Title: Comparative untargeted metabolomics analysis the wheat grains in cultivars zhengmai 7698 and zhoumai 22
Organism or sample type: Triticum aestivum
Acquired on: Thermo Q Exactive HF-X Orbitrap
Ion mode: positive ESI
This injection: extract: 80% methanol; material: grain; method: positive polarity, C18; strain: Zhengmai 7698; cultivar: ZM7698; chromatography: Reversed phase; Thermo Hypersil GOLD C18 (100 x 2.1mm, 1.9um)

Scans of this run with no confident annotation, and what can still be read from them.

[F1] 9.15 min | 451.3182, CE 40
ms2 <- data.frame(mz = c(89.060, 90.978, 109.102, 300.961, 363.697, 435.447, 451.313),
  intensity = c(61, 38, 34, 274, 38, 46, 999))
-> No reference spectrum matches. Formula: undetermined. Low-mass fragments fit 109.102 C8H13+, 89.060 C4H9O2+. Often a marker: 89.060 (polyethylene glycol unit); isomers are possible. The spectrum may be mixed.

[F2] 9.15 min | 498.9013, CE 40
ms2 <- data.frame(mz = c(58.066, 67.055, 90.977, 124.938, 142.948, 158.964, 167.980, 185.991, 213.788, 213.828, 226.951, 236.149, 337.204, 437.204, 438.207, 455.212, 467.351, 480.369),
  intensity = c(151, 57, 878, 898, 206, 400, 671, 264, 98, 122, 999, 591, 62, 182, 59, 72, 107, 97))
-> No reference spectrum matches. Formula: undetermined. Low-mass fragments fit 67.055 C5H7+, 58.066 C3H8N+. The spectrum may be mixed.

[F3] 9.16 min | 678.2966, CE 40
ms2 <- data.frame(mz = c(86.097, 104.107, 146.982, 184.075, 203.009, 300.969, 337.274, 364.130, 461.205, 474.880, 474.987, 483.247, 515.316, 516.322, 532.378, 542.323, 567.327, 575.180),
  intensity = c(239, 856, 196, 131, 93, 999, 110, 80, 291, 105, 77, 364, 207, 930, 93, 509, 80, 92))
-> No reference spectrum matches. Ranked ion formulas (unconfirmed): C38H43F3N3O3S+, score 0.42. Low-mass fragments fit 104.107 C5H14NO+, 86.097 C5H12N+. Often a marker: 104.107 (choline); isomers are possible. The spectrum may be mixed.

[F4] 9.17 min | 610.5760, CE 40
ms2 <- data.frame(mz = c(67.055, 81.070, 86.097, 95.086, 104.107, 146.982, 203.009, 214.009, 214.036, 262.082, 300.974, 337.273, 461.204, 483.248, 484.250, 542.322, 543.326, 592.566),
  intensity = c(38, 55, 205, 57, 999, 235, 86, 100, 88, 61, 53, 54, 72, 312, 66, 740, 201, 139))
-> Ion formula C38H76NO4+; adduct and structure open. A better scan would help confirm this. Some main peaks are unassigned, so the spectrum may be mixed. The spectrum may be mixed.

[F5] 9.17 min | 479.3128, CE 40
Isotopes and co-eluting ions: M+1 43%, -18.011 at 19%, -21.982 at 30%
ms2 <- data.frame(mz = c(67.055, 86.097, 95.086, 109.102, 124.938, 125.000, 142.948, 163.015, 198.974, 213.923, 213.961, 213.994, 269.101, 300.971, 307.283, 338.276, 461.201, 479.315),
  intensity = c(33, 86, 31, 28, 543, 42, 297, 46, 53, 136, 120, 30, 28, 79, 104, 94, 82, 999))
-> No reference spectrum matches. Formula: undetermined. Low-mass fragments fit 109.102 C8H13+, 95.086 C7H11+, 86.097 C5H12N+, 67.055 C5H7+. Often a marker: 86.097 (leucine or isoleucine immonium); isomers are possible.

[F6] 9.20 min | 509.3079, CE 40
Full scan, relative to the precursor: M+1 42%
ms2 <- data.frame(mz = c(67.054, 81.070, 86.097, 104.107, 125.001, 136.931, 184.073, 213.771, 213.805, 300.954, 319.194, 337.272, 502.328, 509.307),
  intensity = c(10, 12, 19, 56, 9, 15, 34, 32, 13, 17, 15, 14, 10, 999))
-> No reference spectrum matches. Formula: undetermined. Low-mass fragments fit 104.107 C5H14NO+, 86.097 C5H12N+, 81.070 C6H9+, 67.054 C5H7+. Often a marker: 104.107 (choline); isomers are possible.

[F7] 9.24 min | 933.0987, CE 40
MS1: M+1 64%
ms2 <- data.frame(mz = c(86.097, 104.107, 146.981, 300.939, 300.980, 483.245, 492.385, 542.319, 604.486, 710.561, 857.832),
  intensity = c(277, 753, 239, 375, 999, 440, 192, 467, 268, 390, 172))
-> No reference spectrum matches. Formula: undetermined. Low-mass fragments fit 104.107 C5H14NO+, 86.097 C5H12N+. Often a marker: 104.107 (choline), 86.097 (leucine or isoleucine immonium); isomers are possible.

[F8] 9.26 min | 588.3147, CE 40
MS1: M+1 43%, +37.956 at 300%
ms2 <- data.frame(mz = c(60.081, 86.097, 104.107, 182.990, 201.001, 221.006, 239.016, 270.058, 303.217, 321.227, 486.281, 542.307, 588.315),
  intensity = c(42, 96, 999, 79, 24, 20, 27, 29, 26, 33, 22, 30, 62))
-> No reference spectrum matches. Ranked ion formulas (unconfirmed): C30H47NNaO9+, score 0.17. Low-mass fragments fit 104.107 C5H14NO+, 86.097 C5H12N+. Often a marker: 104.107 (choline); isomers are possible.

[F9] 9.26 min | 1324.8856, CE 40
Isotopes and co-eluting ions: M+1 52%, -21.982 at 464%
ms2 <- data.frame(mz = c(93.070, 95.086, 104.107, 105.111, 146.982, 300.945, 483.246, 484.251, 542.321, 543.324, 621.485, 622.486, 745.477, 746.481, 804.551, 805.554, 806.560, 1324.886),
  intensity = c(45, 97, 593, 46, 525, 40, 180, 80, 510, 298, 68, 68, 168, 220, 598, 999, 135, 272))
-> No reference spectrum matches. Formula: undetermined. Low-mass fragments fit 104.107 C5H14NO+, 95.086 C7H11+. Often a marker: 104.107 (choline); isomers are possible.

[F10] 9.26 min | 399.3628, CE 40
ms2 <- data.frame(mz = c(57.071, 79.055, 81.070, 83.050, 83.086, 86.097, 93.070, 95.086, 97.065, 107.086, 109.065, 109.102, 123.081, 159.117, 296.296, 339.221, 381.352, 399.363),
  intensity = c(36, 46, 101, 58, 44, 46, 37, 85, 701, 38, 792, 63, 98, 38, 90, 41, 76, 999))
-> [M+H]+ of C28H46O; best candidate, uncertain: campest-4-en-3-one, CC(C)C(C)CCC(C)C1CCC2C3CCC4=CC(=O)CCC4(C)C3CCC12C. Likely class: Steroids and steroid derivatives. The spectrum may be mixed.
Peak assignments: m/z 57.071 C4H9+; m/z 79.055 C6H7+; m/z 81.070 C6H9+; m/z 83.050 C5H7O+; m/z 83.086 C6H11+; m/z 93.070 C7H9+; m/z 95.086 C7H11+; m/z 97.065 C6H9O+; m/z 107.086 C8H11+; m/z 109.065 C7H9O+; m/z 109.102 C8H13+; m/z 123.081 C8H11O+; m/z 159.117 C12H15+; m/z 381.352 C28H45+; m/z 399.363 C28H47O+ precursor
Ranked candidates for C28H46O [M+H]+: campest-4-en-3-one, CC(C)C(C)CCC(C)C1CCC2C3CCC4=CC(=O)CCC4(C)C3CCC12C, p=68%; CCC(C)CCCC(C)C1CCC2C3CCC4=CC(=O)CCC4(C)C3CCC12C, p=3%; none of these, p=29%

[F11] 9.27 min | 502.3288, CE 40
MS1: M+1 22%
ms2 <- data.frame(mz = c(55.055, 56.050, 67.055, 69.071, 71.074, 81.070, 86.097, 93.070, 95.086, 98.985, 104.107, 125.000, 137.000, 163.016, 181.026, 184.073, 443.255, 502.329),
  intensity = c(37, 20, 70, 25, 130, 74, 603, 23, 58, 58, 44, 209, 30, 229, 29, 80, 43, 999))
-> C26H49NO6P+; most likely C26H48NO6P as [M+H]+. No structure assigned. Likely class: Glycerophospholipids.
Peak assignments: m/z 55.055 C4H7+; m/z 67.055 C5H7+; m/z 69.071 C5H9+; m/z 81.070 C6H9+; m/z 86.097 C5H12N+; m/z 95.086 C7H11+; m/z 98.985 H4O4P+; m/z 104.107 C5H14NO+; m/z 125.000 C2H6O4P+; m/z 137.000 C3H6O4P+; m/z 163.016 C5H8O4P+; m/z 181.026 C5H10O5P+; m/z 184.073 C5H15NO4P+; m/z 443.255 C23H40O6P+; m/z 502.329 C26H49NO6P+ precursor

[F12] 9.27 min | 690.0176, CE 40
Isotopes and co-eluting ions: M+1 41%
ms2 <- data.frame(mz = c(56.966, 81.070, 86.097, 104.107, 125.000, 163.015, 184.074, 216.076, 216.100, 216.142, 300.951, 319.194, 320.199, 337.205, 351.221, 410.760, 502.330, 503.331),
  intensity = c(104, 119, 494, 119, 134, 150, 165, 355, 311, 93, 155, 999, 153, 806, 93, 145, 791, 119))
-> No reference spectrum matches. Formula: undetermined. Low-mass fragments fit 104.107 C5H14NO+, 86.097 C5H12N+, 81.070 C6H9+.

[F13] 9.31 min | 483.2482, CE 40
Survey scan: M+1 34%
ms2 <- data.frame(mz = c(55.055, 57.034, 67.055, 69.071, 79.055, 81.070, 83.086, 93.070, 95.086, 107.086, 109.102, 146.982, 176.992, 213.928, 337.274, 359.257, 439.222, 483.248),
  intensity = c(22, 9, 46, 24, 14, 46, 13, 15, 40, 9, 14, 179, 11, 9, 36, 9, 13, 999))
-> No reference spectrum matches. Ranked ion formulas (unconfirmed): C23H41NaO7P+, score 0.52. If right, neutral C23H41O7P, [M+Na]+. If C23H41NaO7P+: peaks explained: 439.222 C21H37NaO6P+, 359.257 C21H36NaO3+, 176.992 C3H7NaO5P+, 146.982 C2H5NaO4P+, 109.102 C8H13+, 107.086 C8H11+, 95.086 C7H11+, 93.070 C7H9+, 83.086 C6H11+, 81.070 C6H9+, 79.055 C6H7+, 69.071 C5H9+, 67.055 C5H7+, 57.034 C3H5O+, 55.055 C4H7+.

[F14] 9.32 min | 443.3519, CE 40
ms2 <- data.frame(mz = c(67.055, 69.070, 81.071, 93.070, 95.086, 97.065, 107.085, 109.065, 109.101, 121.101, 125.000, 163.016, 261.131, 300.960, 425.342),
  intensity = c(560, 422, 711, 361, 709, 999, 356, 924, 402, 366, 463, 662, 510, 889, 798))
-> C29H47O3+; most likely C29H46O3 as [M+H]+. No structure assigned. Likely class: Steroids and steroid derivatives. A better scan would help confirm this. The spectrum may be mixed.
Peak assignments: m/z 67.055 C5H7+; m/z 69.070 C5H9+; m/z 81.071 C6H9+; m/z 93.070 C7H9+; m/z 95.086 C7H11+; m/z 97.065 C6H9O+; m/z 107.085 C8H11+; m/z 109.065 C7H9O+; m/z 109.101 C8H13+; m/z 121.101 C9H13+; m/z 425.342 C29H45O2+

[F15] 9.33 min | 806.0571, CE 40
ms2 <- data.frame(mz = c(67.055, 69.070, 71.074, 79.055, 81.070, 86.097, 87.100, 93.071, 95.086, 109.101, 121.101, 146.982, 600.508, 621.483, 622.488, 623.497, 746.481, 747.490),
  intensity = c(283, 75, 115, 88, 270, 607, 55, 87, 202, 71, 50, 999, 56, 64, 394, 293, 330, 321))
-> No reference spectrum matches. Formula: undetermined. Low-mass fragments fit 121.101 C9H13+, 109.101 C8H13+, 95.086 C7H11+, 93.071 C7H9+, 86.097 C5H12N+, 81.070 C6H9+, 79.055 C6H7+, 69.070 C5H9+, 67.055 C5H7+. Often a marker: 86.097 (leucine or isoleucine immonium); isomers are possible.

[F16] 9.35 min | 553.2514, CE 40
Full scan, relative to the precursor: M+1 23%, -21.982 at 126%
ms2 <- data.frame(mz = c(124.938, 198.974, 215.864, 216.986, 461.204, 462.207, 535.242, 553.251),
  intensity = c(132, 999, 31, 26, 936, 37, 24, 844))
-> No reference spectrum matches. Ranked ion formulas (unconfirmed): C28H38N2NaO8+, score 0.72. If right, neutral C28H38N2O8, [M+Na]+.

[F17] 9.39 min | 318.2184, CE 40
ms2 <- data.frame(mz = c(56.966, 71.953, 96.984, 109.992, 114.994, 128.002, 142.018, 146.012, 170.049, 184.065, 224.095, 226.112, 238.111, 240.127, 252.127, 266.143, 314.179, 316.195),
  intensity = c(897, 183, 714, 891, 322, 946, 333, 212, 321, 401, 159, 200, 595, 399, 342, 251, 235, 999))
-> Reads as calcium adduct ion (CaC14H34N2O3+). The spectrum may be mixed.

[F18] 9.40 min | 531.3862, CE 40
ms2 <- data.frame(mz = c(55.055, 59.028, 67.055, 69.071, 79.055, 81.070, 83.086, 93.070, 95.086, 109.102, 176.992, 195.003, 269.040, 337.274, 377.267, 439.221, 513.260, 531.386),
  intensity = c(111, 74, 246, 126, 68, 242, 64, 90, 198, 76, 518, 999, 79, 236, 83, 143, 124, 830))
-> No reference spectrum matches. Formula: undetermined. Low-mass fragments fit 109.102 C8H13+, 95.086 C7H11+, 93.070 C7H9+, 83.086 C6H11+, 81.070 C6H9+, 79.055 C6H7+, 69.071 C5H9+, 67.055 C5H7+, 55.055 C4H7+. The spectrum may be mixed.

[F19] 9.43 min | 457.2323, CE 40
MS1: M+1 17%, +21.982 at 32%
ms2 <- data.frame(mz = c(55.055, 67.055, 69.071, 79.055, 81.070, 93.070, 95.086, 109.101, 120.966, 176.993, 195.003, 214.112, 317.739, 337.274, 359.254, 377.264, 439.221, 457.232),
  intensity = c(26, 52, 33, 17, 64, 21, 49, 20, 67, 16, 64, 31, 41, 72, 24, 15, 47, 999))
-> Ion formula C21H39NaO7P+; adduct and structure open. Likely class: Glycerophospholipids.
Peak assignments: m/z 55.055 C4H7+; m/z 67.055 C5H7+; m/z 69.071 C5H9+; m/z 79.055 C6H7+; m/z 81.070 C6H9+; m/z 93.070 C7H9+; m/z 95.086 C7H11+; m/z 109.101 C8H13+; m/z 176.993 C3H7NaO5P+; m/z 195.003 C3H9NaO6P+; m/z 439.221 C21H37NaO6P+; m/z 457.232 C21H39NaO7P+ precursor

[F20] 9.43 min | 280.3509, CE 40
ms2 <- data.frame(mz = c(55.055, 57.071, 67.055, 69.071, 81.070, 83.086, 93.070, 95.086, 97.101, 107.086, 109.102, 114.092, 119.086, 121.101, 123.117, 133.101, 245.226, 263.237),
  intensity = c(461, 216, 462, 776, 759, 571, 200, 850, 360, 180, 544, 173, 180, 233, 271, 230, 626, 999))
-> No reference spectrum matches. Formula: undetermined. Low-mass fragments fit 69.071 C5H9+, 67.055 C5H7+, 57.071 C4H9+, 55.055 C4H7+. The spectrum may be mixed.

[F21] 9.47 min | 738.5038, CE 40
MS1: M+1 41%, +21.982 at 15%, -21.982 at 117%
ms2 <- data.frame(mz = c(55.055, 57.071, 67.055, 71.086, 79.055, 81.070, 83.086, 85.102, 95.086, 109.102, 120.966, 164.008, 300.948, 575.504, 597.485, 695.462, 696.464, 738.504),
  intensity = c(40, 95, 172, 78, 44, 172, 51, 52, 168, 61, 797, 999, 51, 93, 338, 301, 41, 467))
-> C39H74NNaO8P+; most likely C39H74NO8P as [M+Na]+. No structure assigned. Likely class: Glycerophospholipids.
Peak assignments: m/z 55.055 C4H7+; m/z 57.071 C4H9+; m/z 67.055 C5H7+; m/z 71.086 C5H11+; m/z 79.055 C6H7+; m/z 81.070 C6H9+; m/z 83.086 C6H11+; m/z 85.102 C6H13+; m/z 95.086 C7H11+; m/z 109.102 C8H13+; m/z 164.008 C2H8NNaO4P+; m/z 597.485 C37H66NaO4+; m/z 695.462 C37H69NaO8P+; m/z 738.504 C39H74NNaO8P+ precursor

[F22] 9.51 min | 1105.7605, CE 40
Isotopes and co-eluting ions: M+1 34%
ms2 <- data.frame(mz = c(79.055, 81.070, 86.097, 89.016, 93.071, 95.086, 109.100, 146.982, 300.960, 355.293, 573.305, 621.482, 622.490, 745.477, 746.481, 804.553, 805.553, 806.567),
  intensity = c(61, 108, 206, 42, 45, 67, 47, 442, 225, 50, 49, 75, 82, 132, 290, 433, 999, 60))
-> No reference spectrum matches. Formula: undetermined. Low-mass fragments fit 95.086 C7H11+, 86.097 C5H12N+, 81.070 C6H9+, 79.055 C6H7+. Often a marker: 86.097 (leucine or isoleucine immonium); isomers are possible.

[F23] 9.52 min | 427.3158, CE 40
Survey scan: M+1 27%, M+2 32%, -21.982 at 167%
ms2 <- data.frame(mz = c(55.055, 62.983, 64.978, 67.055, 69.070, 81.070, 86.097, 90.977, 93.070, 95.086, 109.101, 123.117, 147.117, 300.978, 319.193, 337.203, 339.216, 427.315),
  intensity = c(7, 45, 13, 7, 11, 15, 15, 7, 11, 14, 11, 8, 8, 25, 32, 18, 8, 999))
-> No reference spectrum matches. Formula: undetermined. Low-mass fragments fit 147.117 C11H15+, 123.117 C9H15+, 109.101 C8H13+, 95.086 C7H11+, 93.070 C7H9+, 86.097 C5H12N+, 81.070 C6H9+, 69.070 C5H9+, 67.055 C5H7+, 55.055 C4H7+. Often a marker: 86.097 (leucine or isoleucine immonium); isomers are possible.

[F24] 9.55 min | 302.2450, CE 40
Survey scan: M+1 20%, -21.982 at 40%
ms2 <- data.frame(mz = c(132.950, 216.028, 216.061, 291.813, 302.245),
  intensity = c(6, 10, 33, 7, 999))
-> Ion formula C18H33NNaO+; adduct and structure open. This ion alone may not settle the call.

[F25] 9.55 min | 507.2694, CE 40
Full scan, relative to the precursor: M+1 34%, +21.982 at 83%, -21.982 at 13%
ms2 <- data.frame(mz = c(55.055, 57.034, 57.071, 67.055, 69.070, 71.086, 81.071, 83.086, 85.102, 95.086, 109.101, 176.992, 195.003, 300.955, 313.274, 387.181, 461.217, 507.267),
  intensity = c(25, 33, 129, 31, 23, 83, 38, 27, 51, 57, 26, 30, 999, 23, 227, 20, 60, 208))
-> Likely the lipid LPG 16:0 (C22H45O9P, [M+Na]+).
Peak assignments: m/z 57.071 C4H9+; m/z 71.086 C5H11+; m/z 85.102 C6H13+; m/z 95.086 C7H11+; m/z 195.003 C3H9NaO6P+; m/z 313.274 C19H37O3+; m/z 507.267 C22H45NaO9P+ precursor
